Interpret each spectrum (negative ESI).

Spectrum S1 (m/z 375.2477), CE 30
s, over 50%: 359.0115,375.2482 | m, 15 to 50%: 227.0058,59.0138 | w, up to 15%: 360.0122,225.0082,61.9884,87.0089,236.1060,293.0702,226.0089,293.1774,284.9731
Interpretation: No annotation. The spectrum may be mixed. Eluted at 60 s.

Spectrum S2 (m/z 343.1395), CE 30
s, over 50%: 59.0138 [C2H3O2-] | m, 15 to 50%: 139.7966,172.5712,294.4285 | w, up to 15%: 173.2438,52.8121,50.5807
Interpretation: Composition C16H23O8-; not identified further. A better scan would help confirm this. (p = 0.96) The spectrum may be mixed. Eluted at 60 s.

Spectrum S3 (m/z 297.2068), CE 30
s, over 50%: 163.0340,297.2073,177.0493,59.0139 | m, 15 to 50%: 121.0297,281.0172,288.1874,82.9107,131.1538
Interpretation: Ion formula probably C17H29O4-. A better scan would help confirm this. The spectrum may be mixed. Eluted at 60 s.

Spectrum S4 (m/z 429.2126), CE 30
s, over 50%: 149.0610 [C9H9O2-],59.0139 [C2H3O2-] | m, 15 to 50%: 277.1347,395.1829,87.0091 [C3H3O3-],305.8987,89.1265,117.0560 [C5H9O3-],364.2967
Interpretation: Ion formula probably C21H33O9-. A better scan would help confirm this. (p = 0.73) The spectrum may be mixed. Eluted at 61 s.

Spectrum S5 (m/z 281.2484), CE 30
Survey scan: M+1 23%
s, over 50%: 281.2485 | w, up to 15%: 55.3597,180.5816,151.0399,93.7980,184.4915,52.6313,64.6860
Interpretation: Ion formula probably C18H33O2-. A better scan would help confirm this. Eluted at 61 s.

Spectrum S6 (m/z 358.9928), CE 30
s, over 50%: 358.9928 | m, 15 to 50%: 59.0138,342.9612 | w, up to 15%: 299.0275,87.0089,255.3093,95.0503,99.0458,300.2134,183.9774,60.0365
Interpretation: Formula candidates: C13H12ClN2O4S2-, score 0.27. The spectrum may be mixed. Eluted at 61 s.

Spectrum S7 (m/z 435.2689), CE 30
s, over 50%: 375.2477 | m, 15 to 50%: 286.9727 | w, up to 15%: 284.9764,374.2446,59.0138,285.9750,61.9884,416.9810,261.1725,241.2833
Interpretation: Ion formula probably C23H36N3O5-. The selected precursor is its M+1 isotope peak. The spectrum may be mixed. Eluted at 61 s.

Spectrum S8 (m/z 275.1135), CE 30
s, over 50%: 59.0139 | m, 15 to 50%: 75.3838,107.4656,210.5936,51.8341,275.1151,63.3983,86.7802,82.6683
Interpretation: Composition C12H19O7-; not identified further. A better scan would help confirm this. The spectrum may be mixed. Eluted at 61 s.

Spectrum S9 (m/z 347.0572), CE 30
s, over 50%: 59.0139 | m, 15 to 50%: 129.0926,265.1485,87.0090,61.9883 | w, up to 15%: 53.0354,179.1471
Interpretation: No confident match or formula. The spectrum may be mixed. Eluted at 62 s.

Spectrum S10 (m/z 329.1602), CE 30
s, over 50%: 59.0138 [C2H3O2-],329.1609 [precursor] | m, 15 to 50%: 87.0088 [C3H3O3-],143.0715 [C7H11O3- (loss of C9H14O4)] | w, up to 15%: 257.1366
Interpretation: Ion formula probably C16H25O7-. A better scan would help confirm this. (p = 0.85) The spectrum may be mixed. Eluted at 62 s.

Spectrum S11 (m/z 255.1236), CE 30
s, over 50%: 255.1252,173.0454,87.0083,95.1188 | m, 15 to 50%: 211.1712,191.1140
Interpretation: Composition C13H19O5-; not identified further. A better scan would help confirm this. The spectrum may be mixed. Eluted at 62 s.

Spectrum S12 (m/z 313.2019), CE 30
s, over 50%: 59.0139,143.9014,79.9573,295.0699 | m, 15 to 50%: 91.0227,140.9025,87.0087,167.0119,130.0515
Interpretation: Ion formula probably C17H29O5-. A better scan would help confirm this. Some main peaks are unassigned, so the spectrum may be mixed. The spectrum may be mixed. Eluted at 62 s.

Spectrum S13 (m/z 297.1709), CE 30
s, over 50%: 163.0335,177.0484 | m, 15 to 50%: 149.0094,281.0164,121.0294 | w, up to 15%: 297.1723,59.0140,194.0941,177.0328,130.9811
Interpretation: Composition C16H25O5-; not identified further. A better scan would help confirm this. The spectrum may be mixed. Eluted at 62 s.

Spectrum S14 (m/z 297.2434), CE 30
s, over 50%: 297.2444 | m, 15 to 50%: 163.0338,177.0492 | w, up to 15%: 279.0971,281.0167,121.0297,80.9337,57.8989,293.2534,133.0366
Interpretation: Ion formula probably C18H33O3-. A better scan would help confirm this. The spectrum may be mixed. Eluted at 63 s.

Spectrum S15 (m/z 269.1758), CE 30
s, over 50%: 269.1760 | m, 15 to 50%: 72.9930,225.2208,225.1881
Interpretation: Ion formula probably C15H25O4-. The spectrum may be mixed. Eluted at 63 s.

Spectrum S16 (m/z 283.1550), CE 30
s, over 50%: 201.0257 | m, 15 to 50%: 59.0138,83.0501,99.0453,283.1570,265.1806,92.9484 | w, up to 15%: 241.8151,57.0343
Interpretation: Ion formula probably C15H23O5-. A better scan would help confirm this. The spectrum may be mixed. Eluted at 63 s.

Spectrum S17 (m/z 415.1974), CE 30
s, over 50%: 59.0138 [C2H3O2-] | m, 15 to 50%: 87.0088 [C3H3O3-] | w, up to 15%: 143.0719 [C7H11O3-]
Interpretation: Ion formula probably C20H31O9-. (p = 0.71) The spectrum may be mixed. Eluted at 63 s.

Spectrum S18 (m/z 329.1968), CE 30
s, over 50%: 59.0138 [C2H3O2-] | m, 15 to 50%: 87.0089 [C3H3O3-],143.0718 [C7H11O3- (loss of C10H18O3)]
Interpretation: Ion formula probably C17H29O6-. (p = 0.62) The spectrum may be mixed. Eluted at 63 s.

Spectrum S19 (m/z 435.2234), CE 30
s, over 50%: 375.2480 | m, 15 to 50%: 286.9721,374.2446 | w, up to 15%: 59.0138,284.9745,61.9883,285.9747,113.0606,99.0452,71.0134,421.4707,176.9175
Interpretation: Ion formula probably C20H35O10-. This ion alone may not settle the call. Some main peaks are unassigned, so the spectrum may be mixed. The spectrum may be mixed. Eluted at 63 s.

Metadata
Acquired on: Thermo Orbitrap ID-X Tribrid
Run type: pooled QC
Method: negative mode lipidomics, C18
Sample: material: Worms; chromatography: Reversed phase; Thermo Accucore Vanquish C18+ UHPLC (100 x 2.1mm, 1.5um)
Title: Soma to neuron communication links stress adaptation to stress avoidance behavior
